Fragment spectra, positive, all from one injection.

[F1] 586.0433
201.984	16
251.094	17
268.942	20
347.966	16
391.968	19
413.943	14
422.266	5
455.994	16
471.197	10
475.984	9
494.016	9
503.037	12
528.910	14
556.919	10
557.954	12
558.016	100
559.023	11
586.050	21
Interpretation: Candidate ion formulas, none certain: C15H23N3NaO16P2+ 0.16. Eluted at 2.2 min.

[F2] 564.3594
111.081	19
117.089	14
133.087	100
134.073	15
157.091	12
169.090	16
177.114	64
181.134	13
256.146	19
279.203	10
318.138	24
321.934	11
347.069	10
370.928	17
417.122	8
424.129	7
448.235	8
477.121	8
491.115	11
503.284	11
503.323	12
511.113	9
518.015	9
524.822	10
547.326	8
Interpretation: Best ion formula, uncertain: C24H54NO13+. Class: Organooxygen compounds. Eluted at 3.2 min.
Annotated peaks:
- 448.235 C17H38NO12+
- 318.138 C10H24NO10+
- 111.081 C7H11O+

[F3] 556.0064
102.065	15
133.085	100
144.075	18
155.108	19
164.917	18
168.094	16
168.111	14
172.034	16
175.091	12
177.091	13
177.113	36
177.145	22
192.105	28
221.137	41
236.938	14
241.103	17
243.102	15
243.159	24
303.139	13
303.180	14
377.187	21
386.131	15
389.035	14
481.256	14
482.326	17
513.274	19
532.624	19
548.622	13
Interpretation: Fragments with one fitting formula: 155.108 C9H15O2+, 144.075 C5H10N3O2+, 102.065 C3H8N3O+. Eluted at 4.1 min.

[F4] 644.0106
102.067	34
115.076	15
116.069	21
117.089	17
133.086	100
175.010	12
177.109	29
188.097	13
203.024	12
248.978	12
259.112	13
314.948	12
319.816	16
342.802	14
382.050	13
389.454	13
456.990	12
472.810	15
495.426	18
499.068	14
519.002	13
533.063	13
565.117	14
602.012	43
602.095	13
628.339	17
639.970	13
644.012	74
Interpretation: Fragments with one fitting formula: 116.069 C5H10NO2+, 115.076 C6H11O2+. Eluted at 4.7 min.

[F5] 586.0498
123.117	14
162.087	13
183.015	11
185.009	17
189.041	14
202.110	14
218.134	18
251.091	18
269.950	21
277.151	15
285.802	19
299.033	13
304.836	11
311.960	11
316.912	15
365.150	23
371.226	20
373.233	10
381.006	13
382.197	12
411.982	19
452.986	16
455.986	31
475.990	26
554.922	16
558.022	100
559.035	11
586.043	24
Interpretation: Mass differences fit HCN to 559.035. Fragments with one fitting formula: 123.117 C9H15+. Eluted at 4.9 min.

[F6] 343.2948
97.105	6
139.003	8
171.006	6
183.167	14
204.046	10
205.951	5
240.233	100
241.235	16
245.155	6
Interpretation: Composition C19H39N2O3+; not identified further. Class: Carboxylic acids and derivatives. This scan alone may not settle the call. Eluted at 4.9 min.
Annotated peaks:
- 240.233 C15H30NO+

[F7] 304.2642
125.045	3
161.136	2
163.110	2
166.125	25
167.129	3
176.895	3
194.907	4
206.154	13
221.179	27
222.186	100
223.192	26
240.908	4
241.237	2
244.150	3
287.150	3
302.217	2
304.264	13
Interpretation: Candidate ion formulas, none certain: C20H34NO+ 0.72. If right, neutral C20H33NO, [M+H]+. If C20H34NO+: fragments: 222.186 C14H24NO+, 206.154 C13H20NO+. Eluted at 5.0 min.

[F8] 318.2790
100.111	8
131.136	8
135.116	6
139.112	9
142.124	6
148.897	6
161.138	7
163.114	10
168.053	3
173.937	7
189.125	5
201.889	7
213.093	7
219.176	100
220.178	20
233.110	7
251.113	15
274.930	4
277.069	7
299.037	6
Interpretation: Best ion formula, uncertain: C21H36NO+. Eluted at 5.3 min.

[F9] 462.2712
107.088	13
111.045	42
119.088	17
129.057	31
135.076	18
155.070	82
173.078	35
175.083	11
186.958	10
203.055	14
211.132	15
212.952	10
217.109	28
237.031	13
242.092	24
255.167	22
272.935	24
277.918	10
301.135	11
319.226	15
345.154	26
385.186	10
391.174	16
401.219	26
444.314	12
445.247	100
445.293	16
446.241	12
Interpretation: Mass differences fit NH3 to 445.247. Fragments with one fitting formula: 111.045 C6H7O2+. Eluted at 5.4 min.

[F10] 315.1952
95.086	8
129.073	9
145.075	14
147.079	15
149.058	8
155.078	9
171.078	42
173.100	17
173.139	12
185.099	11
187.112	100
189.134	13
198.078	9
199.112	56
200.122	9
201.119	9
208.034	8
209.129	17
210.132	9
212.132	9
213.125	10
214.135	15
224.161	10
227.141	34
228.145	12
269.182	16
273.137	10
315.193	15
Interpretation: C20H27O3+; most likely C20H26O3 as [M+H]+. No structure assigned. Eluted at 5.9 min.
Ranked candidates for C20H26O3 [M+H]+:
- CC(C)c1ccc2c(c1)C(=O)CC1C(C)(C(=O)O)CCCC21C (31%)
- not listed (69%)
Annotated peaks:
- 315.193 C20H27O3+ precursor
- 227.141 C16H19O+ (loss of C4H8O2)
- 199.112 C14H15O+
- 187.112 C13H15O+
- 147.079 C10H11O+
- 95.086 C7H11+

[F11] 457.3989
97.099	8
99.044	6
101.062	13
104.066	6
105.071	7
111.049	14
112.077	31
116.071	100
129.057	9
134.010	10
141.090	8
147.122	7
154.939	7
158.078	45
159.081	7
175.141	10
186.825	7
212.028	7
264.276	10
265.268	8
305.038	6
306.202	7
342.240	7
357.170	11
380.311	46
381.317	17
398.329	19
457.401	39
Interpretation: Fragments with one fitting formula: 116.071 C5H10NO2+, 105.071 C8H9+. Eluted at 6.0 min.

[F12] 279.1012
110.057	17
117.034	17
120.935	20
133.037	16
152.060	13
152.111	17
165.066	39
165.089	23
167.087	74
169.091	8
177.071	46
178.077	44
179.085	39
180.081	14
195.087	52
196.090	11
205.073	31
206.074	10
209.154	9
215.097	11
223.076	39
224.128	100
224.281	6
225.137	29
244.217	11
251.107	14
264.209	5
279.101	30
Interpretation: C18H15O3+; most likely C18H14O3 as [M+H]+. No structure assigned. Some main peaks are unassigned, so the spectrum may be mixed. Eluted at 6.0 min.

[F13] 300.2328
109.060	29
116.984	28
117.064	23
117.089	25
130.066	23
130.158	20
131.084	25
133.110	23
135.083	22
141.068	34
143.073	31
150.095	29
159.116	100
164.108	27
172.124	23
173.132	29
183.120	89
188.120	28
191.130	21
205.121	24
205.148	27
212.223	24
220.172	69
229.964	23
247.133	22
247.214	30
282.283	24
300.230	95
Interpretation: Fragments with one fitting formula: 173.132 C13H17+, 159.116 C12H15+, 130.158 C8H20N+. Eluted at 6.0 min.

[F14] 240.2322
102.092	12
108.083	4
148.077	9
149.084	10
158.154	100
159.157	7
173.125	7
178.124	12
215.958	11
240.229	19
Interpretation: C15H30NO+; most likely C15H29NO as [M+H]+. No structure assigned. This scan alone may not settle the call. Eluted at 6.2 min.
Annotated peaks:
- 240.229 C15H30NO+ precursor
- 158.154 C9H20NO+ (loss of C6H10)
- 102.092 C5H12NO+

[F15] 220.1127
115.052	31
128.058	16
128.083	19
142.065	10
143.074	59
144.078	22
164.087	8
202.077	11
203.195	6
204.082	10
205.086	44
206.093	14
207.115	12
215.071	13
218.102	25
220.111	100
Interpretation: Composition C16H14N+; not identified further. Eluted at 6.2 min.

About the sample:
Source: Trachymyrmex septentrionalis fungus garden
Instrument: maXis
Preparation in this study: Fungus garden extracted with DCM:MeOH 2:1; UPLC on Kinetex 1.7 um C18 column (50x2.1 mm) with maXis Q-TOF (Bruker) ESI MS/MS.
Material: fungus garden
Extract: DCM:MeOH 2:1
Method: C18 UHPLC, maXis Q-TOF ESI
Dataset: 20180213 NSF FGA metadata MassIVE
Tags: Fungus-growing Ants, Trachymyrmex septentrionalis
